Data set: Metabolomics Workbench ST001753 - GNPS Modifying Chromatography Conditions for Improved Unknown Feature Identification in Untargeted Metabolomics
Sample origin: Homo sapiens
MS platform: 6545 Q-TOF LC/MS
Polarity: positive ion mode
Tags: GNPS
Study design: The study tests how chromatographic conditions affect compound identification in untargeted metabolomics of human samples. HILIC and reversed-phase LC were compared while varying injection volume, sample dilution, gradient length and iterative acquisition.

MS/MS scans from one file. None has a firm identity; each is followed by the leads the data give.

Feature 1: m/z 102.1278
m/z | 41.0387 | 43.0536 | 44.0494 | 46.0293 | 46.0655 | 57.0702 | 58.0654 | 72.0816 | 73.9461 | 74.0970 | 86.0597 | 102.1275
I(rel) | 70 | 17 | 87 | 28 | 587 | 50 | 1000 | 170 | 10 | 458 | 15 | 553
ann | C3H5+ (loss of C3H11N) | - | C2H6N+ (loss of C4H10) | - | C2H8N+ (loss of C4H8) | C4H9+ (loss of C2H7N) | C3H8N+ (loss of C3H8) | C4H10N+ (loss of C2H6) | - | C4H12N+ (loss of C2H4) | - | C6H16N+ precursor
Annotation: [M+H]+ of C6H15N, probably Triethylamine, CCN(CC)CC. Likely class: Organonitrogen compounds.
Structure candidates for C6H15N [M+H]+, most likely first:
  Triethylamine, CCN(CC)CC: 0.80
  other: 0.20

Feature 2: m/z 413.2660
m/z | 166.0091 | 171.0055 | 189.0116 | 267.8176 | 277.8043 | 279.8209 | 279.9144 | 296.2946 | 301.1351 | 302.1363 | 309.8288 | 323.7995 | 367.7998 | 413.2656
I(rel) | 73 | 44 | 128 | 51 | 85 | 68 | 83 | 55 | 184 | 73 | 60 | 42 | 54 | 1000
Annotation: Best ion formula, uncertain: C24H38NaO4+.

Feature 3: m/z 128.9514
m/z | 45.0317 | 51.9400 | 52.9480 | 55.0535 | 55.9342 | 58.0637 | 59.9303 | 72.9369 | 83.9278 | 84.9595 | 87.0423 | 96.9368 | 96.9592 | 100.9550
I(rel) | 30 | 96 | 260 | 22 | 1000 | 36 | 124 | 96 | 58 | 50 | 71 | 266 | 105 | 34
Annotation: Likely inorganic or metal-containing ion.

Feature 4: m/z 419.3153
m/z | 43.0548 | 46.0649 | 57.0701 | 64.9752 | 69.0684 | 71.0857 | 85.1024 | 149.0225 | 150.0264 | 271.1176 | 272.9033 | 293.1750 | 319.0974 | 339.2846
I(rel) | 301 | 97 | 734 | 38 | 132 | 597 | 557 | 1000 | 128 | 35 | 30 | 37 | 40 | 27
ann | C3H7+ | - | C4H9+ | - | - | C5H11+ | - | C8H5O3+ | - | - | - | - | - | -
Annotation: Best ion formula, uncertain: C26H43O4+. This spectrum alone may not be enough to confirm it.

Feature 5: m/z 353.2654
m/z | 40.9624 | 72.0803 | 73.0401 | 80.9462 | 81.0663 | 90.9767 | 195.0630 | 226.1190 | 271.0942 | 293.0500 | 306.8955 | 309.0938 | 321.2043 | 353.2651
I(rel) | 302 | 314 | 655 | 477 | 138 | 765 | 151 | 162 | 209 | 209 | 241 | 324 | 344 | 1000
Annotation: By mass alone: 73.0401 C2H5N2O+, 72.0803 C4H10N+.

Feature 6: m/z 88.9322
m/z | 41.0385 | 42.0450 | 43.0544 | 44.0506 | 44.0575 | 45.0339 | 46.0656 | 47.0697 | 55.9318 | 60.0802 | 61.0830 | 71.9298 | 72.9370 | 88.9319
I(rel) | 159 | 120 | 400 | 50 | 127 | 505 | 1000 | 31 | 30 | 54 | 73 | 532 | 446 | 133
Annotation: Reads as iron adduct ion (FeHO2+).

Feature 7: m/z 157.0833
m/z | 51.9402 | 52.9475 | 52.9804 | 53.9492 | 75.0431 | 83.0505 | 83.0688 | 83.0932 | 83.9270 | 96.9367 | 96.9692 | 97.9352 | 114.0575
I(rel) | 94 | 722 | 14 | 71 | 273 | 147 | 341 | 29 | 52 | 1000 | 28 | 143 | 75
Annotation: Likely inorganic or metal-containing ion.

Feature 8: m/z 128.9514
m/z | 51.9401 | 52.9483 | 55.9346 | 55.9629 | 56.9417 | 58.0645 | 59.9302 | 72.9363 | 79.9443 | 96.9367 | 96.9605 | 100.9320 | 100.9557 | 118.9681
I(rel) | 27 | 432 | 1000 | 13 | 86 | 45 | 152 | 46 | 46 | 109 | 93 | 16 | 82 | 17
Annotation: Likely inorganic or metal-containing ion.

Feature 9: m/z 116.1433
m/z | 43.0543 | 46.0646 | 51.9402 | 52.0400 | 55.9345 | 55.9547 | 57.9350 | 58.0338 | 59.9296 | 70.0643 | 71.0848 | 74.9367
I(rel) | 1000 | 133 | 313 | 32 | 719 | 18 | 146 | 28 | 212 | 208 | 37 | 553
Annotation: C7H18N+; most likely C7H17N as [M+H]+. No structure assigned. Much of the strong signal is not assigned to this ion.

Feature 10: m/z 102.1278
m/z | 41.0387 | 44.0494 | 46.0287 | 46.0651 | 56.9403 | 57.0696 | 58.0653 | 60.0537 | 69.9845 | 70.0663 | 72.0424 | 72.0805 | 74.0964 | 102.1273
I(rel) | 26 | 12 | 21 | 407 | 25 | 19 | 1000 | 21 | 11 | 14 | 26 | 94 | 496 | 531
ann | - | - | - | C2H8N+ (loss of C4H8) | - | - | C3H8N+ (loss of C3H8) | - | - | - | - | C4H10N+ (loss of C2H6) | C4H12N+ (loss of C2H4) | C6H16N+ precursor
Annotation: [M+H]+ of C6H15N, probably Triethylamine, CCN(CC)CC. Likely class: Organonitrogen compounds.
Structure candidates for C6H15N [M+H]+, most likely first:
  Triethylamine, CCN(CC)CC: 0.80
  other: 0.20

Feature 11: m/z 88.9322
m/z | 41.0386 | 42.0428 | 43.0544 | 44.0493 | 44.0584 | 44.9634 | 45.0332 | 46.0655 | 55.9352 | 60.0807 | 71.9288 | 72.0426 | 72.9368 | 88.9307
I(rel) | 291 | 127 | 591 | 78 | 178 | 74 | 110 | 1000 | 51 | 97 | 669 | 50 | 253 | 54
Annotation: Reads as iron adduct ion (FeHO2+).

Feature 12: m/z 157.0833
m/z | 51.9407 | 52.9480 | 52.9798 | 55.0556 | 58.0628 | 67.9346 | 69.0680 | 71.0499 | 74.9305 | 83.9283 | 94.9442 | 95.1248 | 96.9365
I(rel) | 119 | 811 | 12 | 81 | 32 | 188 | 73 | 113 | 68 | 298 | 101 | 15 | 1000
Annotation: Likely inorganic or metal-containing ion.

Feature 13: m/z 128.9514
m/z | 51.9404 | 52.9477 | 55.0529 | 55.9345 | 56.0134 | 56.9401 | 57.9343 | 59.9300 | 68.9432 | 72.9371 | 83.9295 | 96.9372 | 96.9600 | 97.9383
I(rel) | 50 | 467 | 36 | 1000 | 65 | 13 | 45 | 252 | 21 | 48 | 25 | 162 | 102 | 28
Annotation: Likely inorganic or metal-containing ion.

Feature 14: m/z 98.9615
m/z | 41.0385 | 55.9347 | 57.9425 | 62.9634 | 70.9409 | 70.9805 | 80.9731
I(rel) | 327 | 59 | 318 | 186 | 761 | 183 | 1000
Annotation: Likely inorganic or metal-containing ion.

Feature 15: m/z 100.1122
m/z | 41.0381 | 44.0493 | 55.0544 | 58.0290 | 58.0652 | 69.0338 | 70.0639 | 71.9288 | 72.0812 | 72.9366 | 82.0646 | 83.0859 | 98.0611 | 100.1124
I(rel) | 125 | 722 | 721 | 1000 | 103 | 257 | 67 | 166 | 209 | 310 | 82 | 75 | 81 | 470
ann | C3H5+ (loss of C3H9N) | C2H6N+ (loss of C4H8) | C4H7+ (loss of C2H7N) | - | C3H8N+ (loss of C3H6) | - | - | - | C4H10N+ (loss of C2H4) | - | - | C6H11+ (loss of NH3) | - | C6H14N+ precursor
Annotation: C6H14N+; most likely C6H13N as [M+H]+. No structure assigned.
Structure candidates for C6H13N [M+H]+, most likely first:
  CC1CCCCN1: 0.13
  Cyclohexylamine, NC1CCCCC1: 0.06
  2,5-dimethylpyrrolidine, CC1CCC(C)N1: 0.03
  other: 0.78
